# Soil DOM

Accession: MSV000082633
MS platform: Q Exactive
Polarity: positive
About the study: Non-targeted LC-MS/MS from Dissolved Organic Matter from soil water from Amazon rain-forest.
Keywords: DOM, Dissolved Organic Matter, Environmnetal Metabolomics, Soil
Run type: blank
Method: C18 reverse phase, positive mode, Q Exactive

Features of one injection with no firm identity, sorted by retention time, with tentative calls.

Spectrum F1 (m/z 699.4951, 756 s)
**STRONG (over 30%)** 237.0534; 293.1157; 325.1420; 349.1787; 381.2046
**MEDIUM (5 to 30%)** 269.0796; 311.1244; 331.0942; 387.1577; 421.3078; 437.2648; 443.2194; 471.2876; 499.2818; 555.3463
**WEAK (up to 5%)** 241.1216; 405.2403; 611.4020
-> Best ion formula, uncertain: C46H67O5+.
Fragment ions: 237.0534 C15H9O3+ | 241.1216 C16H17O2+ | 269.0796 C16H13O4+ | 293.1157 C19H17O3+ | 325.1420 C20H21O4+ | 331.0942 C21H15O4+ | 349.1787 C23H25O3+ | 381.2046 C24H29O4+ | 387.1577 C25H23O4+ | 405.2403 C27H33O3+ | 421.3078 C29H41O2+ | 443.2194 C29H31O4+ | 471.2876 C32H39O3+ | 499.2818 C33H39O4+ | 555.3463 C37H47O4+

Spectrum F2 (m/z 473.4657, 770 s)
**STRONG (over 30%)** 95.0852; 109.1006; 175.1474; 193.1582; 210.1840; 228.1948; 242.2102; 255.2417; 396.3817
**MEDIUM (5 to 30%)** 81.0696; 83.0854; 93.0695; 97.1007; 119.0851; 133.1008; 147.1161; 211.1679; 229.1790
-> Best ion formula, uncertain: C28H61N2O3+.
Fragment ions: 81.0696 C6H9+ | 83.0854 C6H11+ | 93.0695 C7H9+ | 95.0852 C7H11+ | 97.1007 C7H13+ | 109.1006 C8H13+ | 119.0851 C9H11+ | 133.1008 C10H13+ | 147.1161 C11H15+ | 175.1474 C13H19+ | 193.1582 C13H21O+ | 210.1840 C13H24NO+ | 211.1679 C13H23O2+ | 228.1948 C13H26NO2+ | 229.1790 C13H25O3+ | 242.2102 C14H28NO2+ | 255.2417 C15H31N2O+ | 396.3817 C25H50NO2+ (loss of C3H11NO)

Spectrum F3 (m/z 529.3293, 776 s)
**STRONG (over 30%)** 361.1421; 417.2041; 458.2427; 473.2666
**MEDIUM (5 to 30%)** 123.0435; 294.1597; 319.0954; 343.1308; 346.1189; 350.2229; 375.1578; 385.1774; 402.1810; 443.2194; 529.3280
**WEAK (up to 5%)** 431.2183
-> Precursor loses C4H8 to 473.2666. Ranked ion formulas (unconfirmed): C35H45O4+, score 0.77. Under C35H45O4+: main product ions: 473.2666 C31H37O4+, 443.2194 C29H31O4+, 417.2041 C27H29O4+, 385.1774 C26H25O3+, 375.1578 C24H23O4+, 361.1421 C23H21O4+, 343.1308 C23H19O3+, 319.0954 C20H15O4+, 123.0435 C7H7O2+.

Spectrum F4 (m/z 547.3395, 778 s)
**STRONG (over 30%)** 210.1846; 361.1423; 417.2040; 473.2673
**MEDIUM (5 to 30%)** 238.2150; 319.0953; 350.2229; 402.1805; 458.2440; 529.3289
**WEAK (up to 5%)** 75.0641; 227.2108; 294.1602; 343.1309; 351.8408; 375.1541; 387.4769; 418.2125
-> Ranked ion formulas (unconfirmed): C27H51N2O7S+, score 0.56. The first would be C27H50N2O7S as [M+H]+. Under C27H51N2O7S+: fragment formulas: 529.3289 C27H49N2O6S+, 473.2673 C23H41N2O6S+, 417.2040 C19H33N2O6S+, 361.1423 C15H25N2O6S+, 319.0953 C12H19N2O6S+, 238.2150 C15H28NO+, 227.2108 C13H27N2O+, 210.1846 C13H24NO+.
